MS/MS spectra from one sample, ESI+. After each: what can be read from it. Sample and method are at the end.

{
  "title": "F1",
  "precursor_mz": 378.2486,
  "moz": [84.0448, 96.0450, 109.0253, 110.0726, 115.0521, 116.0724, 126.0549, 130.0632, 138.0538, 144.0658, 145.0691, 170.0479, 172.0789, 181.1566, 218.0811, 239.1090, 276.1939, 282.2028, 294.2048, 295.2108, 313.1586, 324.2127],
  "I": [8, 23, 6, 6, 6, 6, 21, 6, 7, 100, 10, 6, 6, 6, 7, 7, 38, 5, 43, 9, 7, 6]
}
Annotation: Ion formula probably C18H36NO7+. RT = 4.7 min.
Possible structures for C18H35NO7 [M+H]+ (probability): 0.08 CCCCCCCCCCC(O)C(=O)NC1C(O)OC(CO)C(O)C1O (in silico); 0.05 CCCCCCCCCC(O)CC(=O)NC1C(O)OC(CO)C(O)C1O (in silico); 0.03 CCCCCCCCCC(O)CC(=O)NC(C=O)C(O)C(O)C(O)CO; 0.84 none of these
Annotated peaks: 294.2048 C17H28NO3+ (CH8O4 lost); 276.1939 C17H26NO2+ (CH10O5 lost); 144.0658 C6H10NO3+; 138.0538 C7H8NO2+; 126.0549 C6H8NO2+; 116.0724 C5H10NO2+; 96.0450 C5H6NO+; 84.0448 C4H6NO+

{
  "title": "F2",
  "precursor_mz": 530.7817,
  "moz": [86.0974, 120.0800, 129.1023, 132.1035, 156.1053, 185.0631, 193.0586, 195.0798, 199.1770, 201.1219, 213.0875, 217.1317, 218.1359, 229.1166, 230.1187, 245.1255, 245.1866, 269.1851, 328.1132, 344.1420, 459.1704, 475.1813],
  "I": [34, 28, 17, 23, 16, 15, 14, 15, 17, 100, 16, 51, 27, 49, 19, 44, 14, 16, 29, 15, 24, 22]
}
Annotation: Small ions: 132.1035 C6H14NO2+, 86.0974 C5H12N+. Possible markers: 86.0974 (leucine or isoleucine immonium). No formula scored well. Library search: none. RT = 4.7 min

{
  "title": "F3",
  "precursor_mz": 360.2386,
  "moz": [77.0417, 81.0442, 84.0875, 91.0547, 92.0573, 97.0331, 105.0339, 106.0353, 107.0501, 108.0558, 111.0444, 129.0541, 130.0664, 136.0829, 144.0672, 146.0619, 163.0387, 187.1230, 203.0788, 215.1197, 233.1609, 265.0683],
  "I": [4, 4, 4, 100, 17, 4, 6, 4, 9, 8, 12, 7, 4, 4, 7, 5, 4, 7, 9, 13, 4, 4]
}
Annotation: Ion formula probably C18H34NO6+. This ion alone may not settle the call. RT = 4.7 min.
Annotated peaks: 146.0619 C9H8NO+; 144.0672 C6H10NO3+; 129.0541 C6H9O3+; 111.0444 C6H7O2+; 107.0501 C7H7O+; 105.0339 C7H5O+; 91.0547 C7H7+

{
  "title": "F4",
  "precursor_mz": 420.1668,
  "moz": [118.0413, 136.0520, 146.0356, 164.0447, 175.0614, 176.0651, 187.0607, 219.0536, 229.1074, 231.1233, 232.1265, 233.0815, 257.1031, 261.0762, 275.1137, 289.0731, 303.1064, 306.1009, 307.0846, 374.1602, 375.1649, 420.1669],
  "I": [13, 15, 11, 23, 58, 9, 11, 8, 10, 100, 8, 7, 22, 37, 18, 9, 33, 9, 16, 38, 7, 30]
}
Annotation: Likely formula C22H21N5O4 ([M+H]+, ion C22H22N5O4+). RT = 4.9 min.
Annotated peaks: 420.1669 C22H22N5O4+ precursor; 374.1602 C21H20N5O2+ (CH2O2 lost); 303.1064 C14H15N4O4+ (C8H7N lost); 275.1137 C13H15N4O3+ (C9H7NO lost); 261.0762 C15H9N4O+ (C7H13NO3 lost); 257.1031 C13H13N4O2+ (C9H9NO2 lost); 231.1233 C12H15N4O+ (C10H7NO3 lost); 229.1074 C12H13N4O+ (C10H9NO3 lost); 187.0607 C9H7N4O+; 175.0614 C8H7N4O+; 164.0447 C7H6N3O2+; 146.0356 C7H4N3O+

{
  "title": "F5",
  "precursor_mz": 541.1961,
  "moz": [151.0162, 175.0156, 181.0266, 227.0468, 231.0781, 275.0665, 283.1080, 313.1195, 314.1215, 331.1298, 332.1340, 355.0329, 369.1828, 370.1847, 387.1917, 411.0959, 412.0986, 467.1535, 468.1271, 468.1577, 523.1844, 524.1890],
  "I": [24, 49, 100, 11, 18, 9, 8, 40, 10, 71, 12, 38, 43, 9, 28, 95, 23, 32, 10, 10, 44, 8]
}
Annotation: Neutral losses: H2O to 523.1844. Formula candidates: C31H29N2O7+ 0.28. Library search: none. RT = 5.0 min

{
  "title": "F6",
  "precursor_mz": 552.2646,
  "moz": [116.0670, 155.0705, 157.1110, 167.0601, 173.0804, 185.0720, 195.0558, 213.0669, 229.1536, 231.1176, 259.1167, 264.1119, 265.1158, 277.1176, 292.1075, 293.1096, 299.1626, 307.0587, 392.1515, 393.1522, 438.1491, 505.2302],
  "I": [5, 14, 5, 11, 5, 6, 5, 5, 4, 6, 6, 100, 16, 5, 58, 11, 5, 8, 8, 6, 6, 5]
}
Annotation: Likely CC(O)CC(=O)OC(C)CC(=O)OC(C)CC(=O)OC(C)CC(=O)OC(C)CC(=O)OC(C)CC(=O)O (C24H38O13, [M+NH4]+). Class: Carboxylic acids and derivatives. This ion alone may not settle the call. RT = 5.0 min.
Annotated peaks: 505.2302 C23H37O12+ (CH5NO lost); 299.1626 C19H23O3+; 259.1167 C12H19O6+; 231.1176 C18H15+; 173.0804 C8H13O4+; 155.0705 C8H11O3+

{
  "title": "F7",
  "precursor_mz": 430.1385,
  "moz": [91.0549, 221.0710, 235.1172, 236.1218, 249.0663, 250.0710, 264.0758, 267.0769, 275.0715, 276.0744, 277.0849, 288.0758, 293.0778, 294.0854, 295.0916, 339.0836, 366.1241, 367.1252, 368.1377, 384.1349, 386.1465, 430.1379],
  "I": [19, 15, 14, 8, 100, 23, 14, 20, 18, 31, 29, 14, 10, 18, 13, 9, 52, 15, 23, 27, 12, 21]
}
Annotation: Ion formula probably C24H20N3O5+. RT = 5.1 min.
Annotated peaks: 430.1379 C24H20N3O5+ precursor; 386.1465 C23H20N3O3+ (CO2 lost); 384.1349 C23H18N3O3+ (CH2O2 lost); 368.1377 C23H18N3O2+ (CH2O3 lost); 366.1241 C23H16N3O2+ (CH2O2 + H2O lost); 294.0854 C16H12N3O3+ (C8H8O2 lost); 293.0778 C18H13O4+ (C6H7N3O lost); 288.0758 C17H10N3O2+ (C7H10O3 lost); 275.0715 C18H11O3+ (C6H9N3O2 lost); 267.0769 C15H11N2O3+ (C9H9NO2 lost); 264.0758 C15H10N3O2+ (C9H10O3 lost); 249.0663 C15H9N2O2+ (C9H11NO3 lost); 221.0710 C14H9N2O+; 91.0549 C7H7+

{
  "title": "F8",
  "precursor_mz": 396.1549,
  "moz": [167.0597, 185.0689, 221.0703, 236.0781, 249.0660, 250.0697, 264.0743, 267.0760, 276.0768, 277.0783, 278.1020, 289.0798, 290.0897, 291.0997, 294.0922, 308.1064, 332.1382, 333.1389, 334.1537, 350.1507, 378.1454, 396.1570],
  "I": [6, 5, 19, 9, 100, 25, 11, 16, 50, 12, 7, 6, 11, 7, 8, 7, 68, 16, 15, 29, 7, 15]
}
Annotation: Ion formula probably C21H22N3O5+. RT = 5.1 min.
Annotated peaks: 396.1570 C21H22N3O5+ precursor; 378.1454 C21H20N3O4+ (H2O lost); 350.1507 C20H20N3O3+ (CH2O2 lost); 334.1537 C20H20N3O2+ (CH2O3 lost); 332.1382 C20H18N3O2+ (CH2O2 + H2O lost); 308.1064 C17H14N3O3+ (C4H8O2 lost); 289.0798 C14H13N2O5+ (C7H9N lost); 278.1020 C14H16NO5+ (C7H6N2 lost); 276.0768 C16H10N3O2+ (C5H12O3 lost); 267.0760 C15H11N2O3+ (C6H11NO2 lost); 249.0660 C15H9N2O2+ (C6H13NO3 lost); 221.0703 C14H9N2O+ (C7H13NO4 lost); 167.0597 C11H7N2+

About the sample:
Source given for the study: environmental samples
MS platform: maXis
Preparation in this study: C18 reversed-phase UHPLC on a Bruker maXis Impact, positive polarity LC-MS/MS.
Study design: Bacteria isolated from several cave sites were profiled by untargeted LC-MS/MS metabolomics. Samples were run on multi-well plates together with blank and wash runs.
Setting: cave
Material: bacterial isolate
Data set: Cave Bacteria Metabolic Profiling
MassIVE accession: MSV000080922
